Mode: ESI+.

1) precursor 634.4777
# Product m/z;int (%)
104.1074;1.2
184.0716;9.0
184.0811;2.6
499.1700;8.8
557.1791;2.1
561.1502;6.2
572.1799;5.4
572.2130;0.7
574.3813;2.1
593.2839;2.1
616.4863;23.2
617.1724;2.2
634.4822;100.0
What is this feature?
The ion is C34H69NO7P+. A better scan would help confirm this. Observed at 309 s.

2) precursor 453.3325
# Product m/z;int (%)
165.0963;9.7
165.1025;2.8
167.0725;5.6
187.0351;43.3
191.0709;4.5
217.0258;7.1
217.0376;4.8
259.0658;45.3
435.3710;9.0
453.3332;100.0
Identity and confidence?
Best ion formula, uncertain: C28H46NaO3+. This ion alone may not settle the call. Observed at 326 s.

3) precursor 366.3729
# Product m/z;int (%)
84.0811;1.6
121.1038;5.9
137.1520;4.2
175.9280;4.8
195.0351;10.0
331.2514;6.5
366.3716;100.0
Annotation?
Best ion formula, uncertain: C24H48NO+. A better scan would help confirm this. Observed at 323 s.

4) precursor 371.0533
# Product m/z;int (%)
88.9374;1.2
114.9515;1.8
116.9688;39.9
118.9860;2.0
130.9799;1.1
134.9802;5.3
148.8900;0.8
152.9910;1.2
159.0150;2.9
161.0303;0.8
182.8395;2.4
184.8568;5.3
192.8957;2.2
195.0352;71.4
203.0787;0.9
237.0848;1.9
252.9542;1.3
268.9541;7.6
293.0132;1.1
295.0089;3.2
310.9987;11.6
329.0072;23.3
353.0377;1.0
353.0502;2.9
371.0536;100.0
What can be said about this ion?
Likely metal adduct ion. Confidence 0.78. Observed at 323 s.

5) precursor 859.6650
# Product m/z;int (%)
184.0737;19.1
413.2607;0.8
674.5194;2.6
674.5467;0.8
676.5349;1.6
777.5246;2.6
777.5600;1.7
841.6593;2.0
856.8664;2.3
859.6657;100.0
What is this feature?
Best ion formula, uncertain: C51H92N2O6P+. A better scan would help confirm this. Confidence 0.66. Observed at 330 s.

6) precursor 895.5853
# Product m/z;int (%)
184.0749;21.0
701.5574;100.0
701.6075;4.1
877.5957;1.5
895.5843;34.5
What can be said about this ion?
Best ion formula, uncertain: C48H84N2O11P+. A better scan would help confirm this. Observed at 317 s.

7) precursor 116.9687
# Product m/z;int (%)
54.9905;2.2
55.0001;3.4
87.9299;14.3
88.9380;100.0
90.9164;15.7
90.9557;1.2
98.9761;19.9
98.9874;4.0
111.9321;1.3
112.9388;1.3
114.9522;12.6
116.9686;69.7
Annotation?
Likely inorganic or metal-containing ion. Confidence 0.80. Observed at 311 s.

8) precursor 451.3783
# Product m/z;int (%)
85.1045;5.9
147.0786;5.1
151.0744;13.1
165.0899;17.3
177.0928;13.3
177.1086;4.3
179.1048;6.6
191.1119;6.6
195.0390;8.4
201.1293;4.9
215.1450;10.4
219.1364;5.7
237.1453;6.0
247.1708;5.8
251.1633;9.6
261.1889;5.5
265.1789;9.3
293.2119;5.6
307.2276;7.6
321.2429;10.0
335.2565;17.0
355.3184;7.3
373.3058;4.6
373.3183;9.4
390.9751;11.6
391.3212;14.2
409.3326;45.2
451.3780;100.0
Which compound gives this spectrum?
Tentative formulas, best first: C28H51O4+ 0.65. The first would be C28H50O4 as [M+H]+. Mass differences fit C3H6 to 409.3326. Observed at 333 s.

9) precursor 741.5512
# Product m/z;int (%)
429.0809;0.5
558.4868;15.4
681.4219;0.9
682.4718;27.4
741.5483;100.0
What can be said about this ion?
The ion is C39H79N2NaO7P+. A better scan would help confirm this. Observed at 334 s.

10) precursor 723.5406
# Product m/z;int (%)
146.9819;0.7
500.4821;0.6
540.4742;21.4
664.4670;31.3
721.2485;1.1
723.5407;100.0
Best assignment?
A weak lead: SM 34:2;O2, C39H77N2O6P, [M+Na]+. Confidence 0.55. Observed at 315 s.

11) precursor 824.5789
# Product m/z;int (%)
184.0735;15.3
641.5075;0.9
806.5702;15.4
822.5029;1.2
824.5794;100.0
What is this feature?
C46H83NO9P+; most likely C46H82NO9P as [M+H]+. No structure assigned. Likely class: Glycerophospholipids. Confidence 0.82. Observed at 316 s.

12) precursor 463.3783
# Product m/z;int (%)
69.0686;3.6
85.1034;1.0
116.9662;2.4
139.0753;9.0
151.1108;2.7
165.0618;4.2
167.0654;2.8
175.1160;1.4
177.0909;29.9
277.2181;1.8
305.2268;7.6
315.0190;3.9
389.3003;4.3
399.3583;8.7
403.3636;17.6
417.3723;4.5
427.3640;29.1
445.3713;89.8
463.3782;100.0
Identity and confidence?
The ion is C29H51O4+. This ion alone may not settle the call. Observed at 318 s.

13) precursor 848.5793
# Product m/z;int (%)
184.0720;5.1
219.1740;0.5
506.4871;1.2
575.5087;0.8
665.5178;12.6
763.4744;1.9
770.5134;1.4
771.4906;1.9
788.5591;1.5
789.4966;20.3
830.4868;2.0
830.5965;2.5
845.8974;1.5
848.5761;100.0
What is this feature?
The ion is C46H84NNaO9P+. Observed at 328 s.

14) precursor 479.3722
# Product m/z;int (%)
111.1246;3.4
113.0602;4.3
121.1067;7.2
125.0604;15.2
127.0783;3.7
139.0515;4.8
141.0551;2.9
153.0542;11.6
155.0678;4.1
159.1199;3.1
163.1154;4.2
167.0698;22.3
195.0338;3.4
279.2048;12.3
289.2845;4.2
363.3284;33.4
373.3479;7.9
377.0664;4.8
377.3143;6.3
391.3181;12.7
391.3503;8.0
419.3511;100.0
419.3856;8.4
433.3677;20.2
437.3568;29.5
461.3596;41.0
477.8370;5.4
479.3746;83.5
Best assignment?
C29H51O5+; most likely C29H50O5 as [M+H]+. No structure assigned. Confidence 0.79. Observed at 326 s.

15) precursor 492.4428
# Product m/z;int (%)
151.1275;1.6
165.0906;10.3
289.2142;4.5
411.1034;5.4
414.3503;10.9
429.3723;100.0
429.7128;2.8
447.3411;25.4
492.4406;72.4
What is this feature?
Tentative formulas, best first: C31H58NO3+ 0.48. Observed at 329 s.

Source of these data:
Organism listed for the study: Homo sapiens/Rattus norvegicus
This injection: method: QTOF positive mode
Project: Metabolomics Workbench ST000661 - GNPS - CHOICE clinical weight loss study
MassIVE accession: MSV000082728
